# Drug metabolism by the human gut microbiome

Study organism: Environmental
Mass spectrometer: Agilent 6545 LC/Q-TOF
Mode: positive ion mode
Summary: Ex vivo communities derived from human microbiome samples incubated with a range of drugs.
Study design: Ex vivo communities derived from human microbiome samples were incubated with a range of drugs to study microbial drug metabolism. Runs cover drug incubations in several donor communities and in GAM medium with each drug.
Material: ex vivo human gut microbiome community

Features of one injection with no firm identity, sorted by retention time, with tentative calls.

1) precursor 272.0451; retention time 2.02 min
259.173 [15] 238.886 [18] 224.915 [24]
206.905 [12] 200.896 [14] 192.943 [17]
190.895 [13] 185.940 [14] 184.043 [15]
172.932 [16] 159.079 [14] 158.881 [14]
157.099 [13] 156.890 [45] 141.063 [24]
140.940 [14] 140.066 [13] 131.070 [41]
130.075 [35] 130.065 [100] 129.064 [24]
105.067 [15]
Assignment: Small ions: 130.065 C9H8N+. Possible markers: 130.065 (indole methylene).

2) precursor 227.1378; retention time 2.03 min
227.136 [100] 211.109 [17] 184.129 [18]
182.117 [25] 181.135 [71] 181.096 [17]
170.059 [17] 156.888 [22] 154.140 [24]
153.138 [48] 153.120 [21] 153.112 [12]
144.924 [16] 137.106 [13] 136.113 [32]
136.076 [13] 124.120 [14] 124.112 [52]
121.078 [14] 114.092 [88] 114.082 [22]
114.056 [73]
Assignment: Best ion formula, uncertain: C11H19N2O3+.

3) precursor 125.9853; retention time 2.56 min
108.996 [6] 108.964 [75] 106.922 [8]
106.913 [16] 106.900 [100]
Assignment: Reads as inorganic or metal-containing ion. This scan alone may not settle the call.

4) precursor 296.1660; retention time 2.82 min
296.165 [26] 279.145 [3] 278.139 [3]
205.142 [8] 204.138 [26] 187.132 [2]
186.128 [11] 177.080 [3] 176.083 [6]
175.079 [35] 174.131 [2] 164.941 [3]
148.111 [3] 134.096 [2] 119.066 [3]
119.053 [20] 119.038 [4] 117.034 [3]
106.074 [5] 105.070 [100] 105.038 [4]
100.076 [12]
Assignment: Small ions: 105.070 C8H9+. Candidate ion formulas, none certain: C16H26NO2S+ 0.19.

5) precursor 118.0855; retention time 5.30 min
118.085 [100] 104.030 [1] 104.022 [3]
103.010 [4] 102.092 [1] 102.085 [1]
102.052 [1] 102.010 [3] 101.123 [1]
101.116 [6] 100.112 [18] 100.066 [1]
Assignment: Best ion formula, uncertain: C5H12NO2+.

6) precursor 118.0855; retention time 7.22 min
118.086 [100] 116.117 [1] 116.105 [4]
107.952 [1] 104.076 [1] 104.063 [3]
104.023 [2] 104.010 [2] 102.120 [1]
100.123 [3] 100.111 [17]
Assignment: Best ion formula, uncertain: C5H12NO2+. This scan alone may not settle the call.

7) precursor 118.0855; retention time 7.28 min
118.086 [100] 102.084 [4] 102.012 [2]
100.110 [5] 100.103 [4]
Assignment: Best ion formula, uncertain: C5H12NO2+. This scan alone may not settle the call.

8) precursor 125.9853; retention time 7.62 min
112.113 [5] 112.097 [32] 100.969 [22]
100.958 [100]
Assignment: Reads as inorganic or metal-containing ion.

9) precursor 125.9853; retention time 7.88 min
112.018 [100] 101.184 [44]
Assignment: Reads as inorganic or metal-containing ion. This scan alone may not settle the call.

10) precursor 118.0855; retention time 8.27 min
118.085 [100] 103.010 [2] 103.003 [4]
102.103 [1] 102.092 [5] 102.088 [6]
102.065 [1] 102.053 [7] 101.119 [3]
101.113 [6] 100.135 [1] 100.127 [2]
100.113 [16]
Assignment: Best ion formula, uncertain: C5H12NO2+.

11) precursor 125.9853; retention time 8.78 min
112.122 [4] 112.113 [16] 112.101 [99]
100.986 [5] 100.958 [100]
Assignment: Reads as inorganic or metal-containing ion. This scan alone may not settle the call.

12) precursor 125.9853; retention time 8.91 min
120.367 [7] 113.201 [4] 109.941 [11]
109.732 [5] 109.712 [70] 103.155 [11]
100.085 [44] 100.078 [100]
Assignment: Reads as inorganic or metal-containing ion. This scan alone may not settle the call.

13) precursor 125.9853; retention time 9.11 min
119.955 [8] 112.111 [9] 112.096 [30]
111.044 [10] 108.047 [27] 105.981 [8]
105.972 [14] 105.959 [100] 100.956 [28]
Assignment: Reads as inorganic or metal-containing ion. This scan alone may not settle the call.

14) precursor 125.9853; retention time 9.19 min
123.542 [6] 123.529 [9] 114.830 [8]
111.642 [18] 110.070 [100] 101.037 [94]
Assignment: Reads as inorganic or metal-containing ion. This scan alone may not settle the call.

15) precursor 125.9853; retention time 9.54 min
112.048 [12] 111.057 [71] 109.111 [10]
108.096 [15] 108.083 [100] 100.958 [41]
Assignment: Reads as inorganic or metal-containing ion. This scan alone may not settle the call.
